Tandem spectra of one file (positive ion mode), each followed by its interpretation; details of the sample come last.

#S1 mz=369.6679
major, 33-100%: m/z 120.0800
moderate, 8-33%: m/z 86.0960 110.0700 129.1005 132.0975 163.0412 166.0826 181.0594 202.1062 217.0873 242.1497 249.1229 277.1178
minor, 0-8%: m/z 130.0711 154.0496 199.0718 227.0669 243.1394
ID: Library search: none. No formula scored well. Low-mass fragments fit 154.0496 C7H8NO3+, 86.0960 C5H12N+. Retention time: 212 s.

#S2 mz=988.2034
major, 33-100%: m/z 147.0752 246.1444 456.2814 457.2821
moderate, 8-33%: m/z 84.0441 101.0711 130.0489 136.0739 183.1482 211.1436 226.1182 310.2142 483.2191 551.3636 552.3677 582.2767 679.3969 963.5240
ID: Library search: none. No formula scored well. Low-mass fragments fit 147.0752 C5H11N2O3+, 130.0489 C5H8NO3+, 101.0711 C4H9N2O+, 84.0441 C4H6NO+. Retention time: 247 s.

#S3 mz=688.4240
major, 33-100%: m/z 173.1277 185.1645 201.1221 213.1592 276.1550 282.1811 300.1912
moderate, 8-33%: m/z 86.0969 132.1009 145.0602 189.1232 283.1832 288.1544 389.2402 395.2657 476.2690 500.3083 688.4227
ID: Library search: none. No formula scored well. Low-mass fragments fit 145.0602 C5H9N2O3+, 86.0969 C5H12N+. Retention time: 253 s.

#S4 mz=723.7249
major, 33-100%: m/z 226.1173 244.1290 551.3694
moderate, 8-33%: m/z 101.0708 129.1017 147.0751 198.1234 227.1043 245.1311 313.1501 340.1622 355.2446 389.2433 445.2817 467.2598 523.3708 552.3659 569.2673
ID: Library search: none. No formula scored well. Low-mass fragments fit 101.0708 C4H9N2O+. Retention time: 228 s.

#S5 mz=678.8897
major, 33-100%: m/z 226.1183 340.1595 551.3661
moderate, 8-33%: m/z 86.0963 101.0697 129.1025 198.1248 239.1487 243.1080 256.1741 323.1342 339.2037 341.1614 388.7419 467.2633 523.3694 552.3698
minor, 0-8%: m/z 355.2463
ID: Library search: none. No formula scored well. Low-mass fragments fit 129.1025 C6H13N2O+, 86.0963 C5H12N+. Retention time: 232 s.

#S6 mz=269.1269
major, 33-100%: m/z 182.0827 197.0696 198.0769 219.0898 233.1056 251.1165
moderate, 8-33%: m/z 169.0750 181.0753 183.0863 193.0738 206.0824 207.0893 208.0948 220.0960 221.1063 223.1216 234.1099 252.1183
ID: Tentatively 5-(9H-pyrido[3,4-b]indol-1-yl)pent-2-ene-1,5-diol, OCC=CCC(O)c1nccc2c1[nH]c1ccccc12 or a related isomer (C16H16N2O2, [M+H]+). Class: Harmala alkaloids. Retention time: 215 s.
Annotated peaks: 169.0750: C11H9N2+; 181.0753: C12H9N2+ (loss of C4H8O2); 182.0827: C12H10N2+•; 197.0696: C12H9N2O+ (loss of C4H8O); 206.0824: C14H10N2+•; 221.1063: C15H13N2+ (loss of CH4O2); 223.1216: C15H15N2+ (loss of CH2O2); 233.1056: C16H13N2+ (loss of 2 H2O); 251.1165: C16H15N2O+ (loss of H2O)
Candidates for C16H16N2O2 [M+H]+, with the chance of each: 5-(9H-pyrido[3,4-b]indol-1-yl)pent-2-ene-1,5-diol, OCC=CCC(O)c1nccc2c1[nH]c1ccccc12: 0.40; [(2R,5S)-5-(9H-pyrido[3,4-b]indol-1-yl)oxolan-2-yl]methanol, OCC1CCC(c2nccc3c2[nH]c2ccccc23)O1: 0.08; C=C(CO)CC(O)c1nccc2c1[nH]c1ccccc12 (in silico): 0.04; none of these: 0.48

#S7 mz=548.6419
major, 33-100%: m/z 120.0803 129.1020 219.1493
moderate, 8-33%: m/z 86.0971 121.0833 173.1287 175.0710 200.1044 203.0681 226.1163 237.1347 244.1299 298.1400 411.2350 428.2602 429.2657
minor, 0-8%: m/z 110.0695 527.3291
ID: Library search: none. No formula scored well. Low-mass fragments fit 86.0971 C5H12N+. Retention time: 243 s.

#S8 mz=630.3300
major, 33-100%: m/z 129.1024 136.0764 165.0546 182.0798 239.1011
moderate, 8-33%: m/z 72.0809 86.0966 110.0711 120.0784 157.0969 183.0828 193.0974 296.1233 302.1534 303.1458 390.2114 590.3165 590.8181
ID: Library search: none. No formula scored well. Low-mass fragments fit 129.1024 C6H13N2O+, 86.0966 C5H12N+, 72.0809 C4H10N+. Retention time: 236 s.

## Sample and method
Source given for the study: food metagenome
Instrument: maXis
Material: food
Extract: ethanol-water
Method: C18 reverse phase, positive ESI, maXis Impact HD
Data set: GFOP - Food - Plate1-26;28
